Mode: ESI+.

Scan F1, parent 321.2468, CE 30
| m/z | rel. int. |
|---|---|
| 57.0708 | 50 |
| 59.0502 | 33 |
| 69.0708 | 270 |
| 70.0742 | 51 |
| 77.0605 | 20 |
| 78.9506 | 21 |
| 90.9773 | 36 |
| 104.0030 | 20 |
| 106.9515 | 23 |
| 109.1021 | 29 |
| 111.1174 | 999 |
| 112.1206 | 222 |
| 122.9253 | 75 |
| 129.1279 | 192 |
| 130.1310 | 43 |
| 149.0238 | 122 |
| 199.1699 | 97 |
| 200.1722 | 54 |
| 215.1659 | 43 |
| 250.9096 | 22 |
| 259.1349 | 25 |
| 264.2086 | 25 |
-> Ion C16H34NO5+, likely [M+NH4]+ of C16H30O5; structure open. The selected precursor is its M+1 isotope peak. Confidence 0.81. The spectrum may be mixed. RT = 23.8 min

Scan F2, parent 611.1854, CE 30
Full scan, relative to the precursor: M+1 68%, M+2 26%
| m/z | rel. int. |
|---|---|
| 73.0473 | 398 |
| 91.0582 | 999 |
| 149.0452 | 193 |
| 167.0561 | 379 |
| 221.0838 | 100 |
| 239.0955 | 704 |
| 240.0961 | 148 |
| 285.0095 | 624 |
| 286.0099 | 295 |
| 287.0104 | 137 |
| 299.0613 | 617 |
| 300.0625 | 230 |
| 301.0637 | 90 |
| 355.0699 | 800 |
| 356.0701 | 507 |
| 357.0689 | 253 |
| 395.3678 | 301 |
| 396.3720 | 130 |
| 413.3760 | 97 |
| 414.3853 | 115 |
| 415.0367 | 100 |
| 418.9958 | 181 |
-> Likely siloxane background ion. This scan alone may not settle the call. Confidence 0.93. RT = 23.4 min

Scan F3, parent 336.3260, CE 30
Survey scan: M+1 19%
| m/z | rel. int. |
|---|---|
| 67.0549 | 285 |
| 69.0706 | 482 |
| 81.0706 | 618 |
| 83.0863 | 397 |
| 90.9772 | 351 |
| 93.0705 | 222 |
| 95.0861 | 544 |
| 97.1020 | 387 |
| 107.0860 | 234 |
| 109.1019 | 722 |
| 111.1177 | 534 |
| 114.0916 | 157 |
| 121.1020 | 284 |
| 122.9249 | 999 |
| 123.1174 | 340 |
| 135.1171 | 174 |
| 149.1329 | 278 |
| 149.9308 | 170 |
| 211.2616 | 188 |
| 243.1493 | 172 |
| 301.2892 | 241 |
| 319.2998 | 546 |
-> Ion formula C22H42NO+; adduct and structure open. Confidence 0.96. RT = 23.2 min.
Assigned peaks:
- 319.2998 = C22H39O+ (loss of NH3)
- 301.2892 = C22H37+ (loss of H2O + NH3)
- 149.1329 = C11H17+
- 135.1171 = C10H15+
- 123.1174 = C9H15+
- 121.1020 = C9H13+
- 114.0916 = C6H12NO+
- 111.1177 = C8H15+
- 109.1019 = C8H13+
- 107.0860 = C8H11+
- 97.1020 = C7H13+
- 95.0861 = C7H11+
- 93.0705 = C7H9+
- 83.0863 = C6H11+
- 81.0706 = C6H9+
- 69.0706 = C5H9+
- 67.0549 = C5H7+

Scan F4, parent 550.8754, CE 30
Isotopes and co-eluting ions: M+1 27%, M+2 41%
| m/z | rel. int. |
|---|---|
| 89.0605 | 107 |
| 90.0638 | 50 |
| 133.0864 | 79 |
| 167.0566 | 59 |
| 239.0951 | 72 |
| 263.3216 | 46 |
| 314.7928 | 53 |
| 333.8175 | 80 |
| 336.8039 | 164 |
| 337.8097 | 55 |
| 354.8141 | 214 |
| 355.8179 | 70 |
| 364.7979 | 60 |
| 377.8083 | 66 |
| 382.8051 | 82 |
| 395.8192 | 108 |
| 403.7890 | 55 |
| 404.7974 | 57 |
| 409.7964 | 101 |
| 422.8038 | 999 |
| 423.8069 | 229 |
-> Likely inorganic or metal-containing ion. Confidence 0.65. RT = 23.1 min

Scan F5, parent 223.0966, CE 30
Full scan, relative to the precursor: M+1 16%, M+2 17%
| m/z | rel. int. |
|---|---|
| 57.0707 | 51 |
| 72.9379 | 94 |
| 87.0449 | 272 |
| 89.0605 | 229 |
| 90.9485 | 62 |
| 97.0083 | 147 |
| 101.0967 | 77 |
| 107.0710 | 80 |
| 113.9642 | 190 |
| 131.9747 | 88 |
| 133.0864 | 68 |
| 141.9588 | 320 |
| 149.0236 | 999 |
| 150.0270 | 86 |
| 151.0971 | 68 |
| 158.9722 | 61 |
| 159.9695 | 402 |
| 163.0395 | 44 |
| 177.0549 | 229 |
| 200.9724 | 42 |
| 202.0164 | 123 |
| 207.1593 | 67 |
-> Likely Diethyl phthalate, CCOC(=O)c1ccccc1C(=O)OCC or a close isomer (C12H14O4, [M+H]+). Class: Benzene and substituted derivatives. Confidence 0.82. RT = 23.8 min.
Assigned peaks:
- 177.0549 = C10H9O3+ (loss of C2H6O)
- 163.0395 = C9H7O3+ (loss of C3H8O)
- 149.0236 = C8H5O3+ (loss of C4H10O)
- 107.0710 = C4H11O3+
- 89.0605 = C4H9O2+
- 87.0449 = C4H7O2+
- 57.0707 = C4H9+
Structure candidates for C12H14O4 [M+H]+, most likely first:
- Diethyl phthalate, CCOC(=O)c1ccccc1C(=O)OCC, p=0.43
- other, p=0.57

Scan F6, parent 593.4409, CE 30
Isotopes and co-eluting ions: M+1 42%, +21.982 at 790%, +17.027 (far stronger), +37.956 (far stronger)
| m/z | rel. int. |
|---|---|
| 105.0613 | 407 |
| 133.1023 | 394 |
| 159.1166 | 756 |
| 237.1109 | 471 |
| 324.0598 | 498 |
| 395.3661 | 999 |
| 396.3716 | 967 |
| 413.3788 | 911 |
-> Tentative composition C35H61O7+. RT = 23.5 min

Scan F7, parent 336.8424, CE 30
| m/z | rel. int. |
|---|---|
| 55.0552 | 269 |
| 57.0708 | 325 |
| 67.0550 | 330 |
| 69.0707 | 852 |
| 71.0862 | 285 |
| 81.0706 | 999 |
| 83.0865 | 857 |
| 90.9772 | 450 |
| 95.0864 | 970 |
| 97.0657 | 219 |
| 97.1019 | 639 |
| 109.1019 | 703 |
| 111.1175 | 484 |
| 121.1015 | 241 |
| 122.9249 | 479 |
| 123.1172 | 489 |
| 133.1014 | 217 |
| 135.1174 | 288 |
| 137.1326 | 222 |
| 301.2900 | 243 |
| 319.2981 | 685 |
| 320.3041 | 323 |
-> Likely inorganic or metal-containing ion. This scan alone may not settle the call. Confidence 0.78. The spectrum may be mixed. RT = 23.3 min

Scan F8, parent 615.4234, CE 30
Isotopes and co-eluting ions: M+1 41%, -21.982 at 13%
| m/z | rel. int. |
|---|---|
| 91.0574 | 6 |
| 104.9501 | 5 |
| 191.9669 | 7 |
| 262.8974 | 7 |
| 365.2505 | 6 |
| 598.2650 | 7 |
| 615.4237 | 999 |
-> Tentative composition C35H60NaO7+. Another ion of the same compound would help confirm this. RT = 23.5 min

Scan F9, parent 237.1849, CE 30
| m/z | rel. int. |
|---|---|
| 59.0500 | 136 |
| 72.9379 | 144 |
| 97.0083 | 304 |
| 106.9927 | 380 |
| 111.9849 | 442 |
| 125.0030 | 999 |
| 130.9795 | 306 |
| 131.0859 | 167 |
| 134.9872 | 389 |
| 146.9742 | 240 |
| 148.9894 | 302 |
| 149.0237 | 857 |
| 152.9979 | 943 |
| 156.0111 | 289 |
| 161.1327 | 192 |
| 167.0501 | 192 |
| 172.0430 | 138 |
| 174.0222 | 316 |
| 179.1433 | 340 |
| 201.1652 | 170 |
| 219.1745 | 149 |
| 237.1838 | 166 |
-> Tentative composition C15H25O2+. The call may need more than this one scan. Some main peaks are unassigned, so the spectrum may be mixed. The spectrum may be mixed. RT = 23.5 min

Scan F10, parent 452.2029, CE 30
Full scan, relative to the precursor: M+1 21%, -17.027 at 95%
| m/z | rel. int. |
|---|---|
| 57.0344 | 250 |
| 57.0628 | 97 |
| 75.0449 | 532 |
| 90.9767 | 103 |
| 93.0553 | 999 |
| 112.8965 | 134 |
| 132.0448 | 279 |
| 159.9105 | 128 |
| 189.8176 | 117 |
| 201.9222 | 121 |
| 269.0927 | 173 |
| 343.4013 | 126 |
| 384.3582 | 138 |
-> Ion C21H30N3O8+, likely [M+NH4]+ of C21H26N2O8; structure open. Class: Benzene and substituted derivatives. This scan alone may not settle the call. Confidence 0.88. RT = 23.2 min.
Assigned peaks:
- 132.0448 = C8H6NO+
- 93.0553 = C3H9O3+
- 75.0449 = C3H7O2+
- 57.0344 = C3H5O+
Structure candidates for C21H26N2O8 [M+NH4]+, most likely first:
- O=C(Nc1ccc(Cc2ccc(NC(=O)OCC(O)CO)cc2)cc1)OCC(O)CO (in silico), p=0.17
- O=C(Nc1ccc(Cc2ccc(NC(=O)OC(CO)CO)cc2)cc1)OC(CO)CO, p=0.05
- other, p=0.78

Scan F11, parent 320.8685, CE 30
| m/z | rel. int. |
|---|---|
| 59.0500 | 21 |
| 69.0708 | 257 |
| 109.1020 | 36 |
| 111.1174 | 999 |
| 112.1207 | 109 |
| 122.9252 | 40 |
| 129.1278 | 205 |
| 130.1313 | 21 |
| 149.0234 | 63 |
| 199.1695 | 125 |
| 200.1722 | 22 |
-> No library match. No formula scored well. The spectrum may be mixed. RT = 23.4 min

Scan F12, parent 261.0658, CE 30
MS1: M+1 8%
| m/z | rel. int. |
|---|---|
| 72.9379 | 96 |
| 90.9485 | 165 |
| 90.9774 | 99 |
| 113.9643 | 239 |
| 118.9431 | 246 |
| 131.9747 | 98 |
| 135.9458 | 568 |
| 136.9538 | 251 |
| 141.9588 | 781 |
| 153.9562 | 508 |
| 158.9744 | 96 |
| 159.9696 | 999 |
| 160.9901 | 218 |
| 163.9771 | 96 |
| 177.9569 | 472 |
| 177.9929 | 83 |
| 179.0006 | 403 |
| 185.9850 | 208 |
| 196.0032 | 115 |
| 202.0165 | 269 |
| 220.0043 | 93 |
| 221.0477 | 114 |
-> Probably not a sample metabolite as such: iron adduct ion, FeC9H19NO4+. Confidence 0.83. RT = 23.3 min

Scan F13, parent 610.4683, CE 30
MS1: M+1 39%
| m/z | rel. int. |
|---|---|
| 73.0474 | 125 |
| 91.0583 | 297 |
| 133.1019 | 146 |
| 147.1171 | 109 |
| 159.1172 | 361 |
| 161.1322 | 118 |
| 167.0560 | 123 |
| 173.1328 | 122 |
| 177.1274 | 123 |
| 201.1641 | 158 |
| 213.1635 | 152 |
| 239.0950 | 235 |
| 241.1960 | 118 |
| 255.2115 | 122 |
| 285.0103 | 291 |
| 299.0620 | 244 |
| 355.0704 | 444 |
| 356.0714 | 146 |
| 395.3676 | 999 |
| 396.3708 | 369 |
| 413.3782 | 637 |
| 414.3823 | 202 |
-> Tentative composition C35H64NO7+. RT = 23.5 min

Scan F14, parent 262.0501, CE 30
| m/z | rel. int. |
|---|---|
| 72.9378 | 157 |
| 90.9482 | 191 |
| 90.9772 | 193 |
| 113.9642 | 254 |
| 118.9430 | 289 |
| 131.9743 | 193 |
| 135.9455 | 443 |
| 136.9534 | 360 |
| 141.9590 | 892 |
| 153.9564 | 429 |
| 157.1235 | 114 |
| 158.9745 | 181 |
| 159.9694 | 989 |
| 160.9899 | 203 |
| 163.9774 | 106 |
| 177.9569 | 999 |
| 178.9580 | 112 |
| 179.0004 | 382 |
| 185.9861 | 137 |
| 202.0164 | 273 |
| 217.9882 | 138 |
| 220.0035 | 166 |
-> Likely inorganic or metal-containing ion. Confidence 0.80. RT = 23.9 min

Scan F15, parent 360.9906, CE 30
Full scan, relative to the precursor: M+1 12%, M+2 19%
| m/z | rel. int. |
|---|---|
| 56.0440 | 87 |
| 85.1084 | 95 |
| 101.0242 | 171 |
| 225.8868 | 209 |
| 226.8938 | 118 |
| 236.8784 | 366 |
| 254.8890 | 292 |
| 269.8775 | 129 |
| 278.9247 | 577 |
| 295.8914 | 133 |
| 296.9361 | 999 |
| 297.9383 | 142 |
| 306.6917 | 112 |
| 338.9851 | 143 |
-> Likely inorganic or metal-containing ion. Confidence 0.80. RT = 23.4 min

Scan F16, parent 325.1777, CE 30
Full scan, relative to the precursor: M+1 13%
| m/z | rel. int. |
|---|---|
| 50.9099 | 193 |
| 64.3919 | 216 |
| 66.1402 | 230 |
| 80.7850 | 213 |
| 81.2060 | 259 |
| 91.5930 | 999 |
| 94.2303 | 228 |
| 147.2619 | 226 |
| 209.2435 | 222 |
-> Ion formula C16H30KO4+; adduct and structure open. Another ion of the same compound would help confirm this. Some main peaks are unassigned, so the spectrum may be mixed. RT = 23.7 min

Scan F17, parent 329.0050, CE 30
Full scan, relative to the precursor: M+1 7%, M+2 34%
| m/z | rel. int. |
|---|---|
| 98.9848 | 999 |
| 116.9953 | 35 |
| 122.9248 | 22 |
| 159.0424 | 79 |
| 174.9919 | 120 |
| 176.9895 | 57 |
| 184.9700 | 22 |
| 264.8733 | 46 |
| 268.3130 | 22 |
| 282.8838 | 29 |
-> Likely inorganic or metal-containing ion. This scan alone may not settle the call. Confidence 0.78. RT = 23.8 min

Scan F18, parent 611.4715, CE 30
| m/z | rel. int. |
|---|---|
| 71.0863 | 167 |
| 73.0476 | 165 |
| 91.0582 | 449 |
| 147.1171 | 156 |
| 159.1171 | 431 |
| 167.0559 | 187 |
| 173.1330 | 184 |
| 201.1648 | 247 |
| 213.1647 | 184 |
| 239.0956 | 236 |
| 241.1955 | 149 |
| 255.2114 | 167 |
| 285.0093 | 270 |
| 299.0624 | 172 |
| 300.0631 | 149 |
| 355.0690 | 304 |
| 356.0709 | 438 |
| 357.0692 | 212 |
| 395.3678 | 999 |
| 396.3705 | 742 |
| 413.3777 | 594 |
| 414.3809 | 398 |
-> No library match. No formula scored well. The spectrum may be mixed. RT = 23.6 min

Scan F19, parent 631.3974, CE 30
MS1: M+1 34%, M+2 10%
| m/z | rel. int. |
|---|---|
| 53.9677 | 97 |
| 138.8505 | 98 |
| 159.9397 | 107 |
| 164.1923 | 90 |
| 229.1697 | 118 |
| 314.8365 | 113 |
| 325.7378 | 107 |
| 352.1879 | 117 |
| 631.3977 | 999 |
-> Tentative composition C35H60KO7+. Another ion of the same compound would help confirm this. RT = 23.5 min

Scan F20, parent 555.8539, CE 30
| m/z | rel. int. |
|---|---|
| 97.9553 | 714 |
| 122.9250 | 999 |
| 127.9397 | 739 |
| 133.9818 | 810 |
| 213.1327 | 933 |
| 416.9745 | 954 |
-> Likely inorganic or metal-containing ion. Confidence 0.65. RT = 23.1 min

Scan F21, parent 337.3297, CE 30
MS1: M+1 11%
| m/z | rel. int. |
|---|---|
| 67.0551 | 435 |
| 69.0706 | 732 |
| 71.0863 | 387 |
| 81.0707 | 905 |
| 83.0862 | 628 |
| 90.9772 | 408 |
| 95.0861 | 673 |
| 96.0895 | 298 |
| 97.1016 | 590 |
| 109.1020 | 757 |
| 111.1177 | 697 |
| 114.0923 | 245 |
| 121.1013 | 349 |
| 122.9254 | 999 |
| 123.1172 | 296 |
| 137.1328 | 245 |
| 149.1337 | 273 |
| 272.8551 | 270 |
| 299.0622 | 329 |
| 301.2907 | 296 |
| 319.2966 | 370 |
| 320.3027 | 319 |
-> Tentative composition C22H42NO+. The selected precursor is its M+1 isotope peak. Confidence 0.74. RT = 23.2 min

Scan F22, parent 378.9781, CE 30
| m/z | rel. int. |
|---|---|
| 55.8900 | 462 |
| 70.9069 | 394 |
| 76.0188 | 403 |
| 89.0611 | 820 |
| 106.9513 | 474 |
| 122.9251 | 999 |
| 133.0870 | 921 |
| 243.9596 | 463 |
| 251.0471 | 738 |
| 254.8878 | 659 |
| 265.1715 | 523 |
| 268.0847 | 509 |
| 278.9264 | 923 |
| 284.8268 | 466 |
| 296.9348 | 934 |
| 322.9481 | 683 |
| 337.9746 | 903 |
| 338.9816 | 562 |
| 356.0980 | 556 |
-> Likely inorganic or metal-containing ion. Confidence 0.65. RT = 23.1 min

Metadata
Species named by the depositors: Reticulitermes speratus
Instrument: Q Exactive
Sample metadata: isolate: KF_MT548; organism: Reticulitermes speratus; tissue: King food
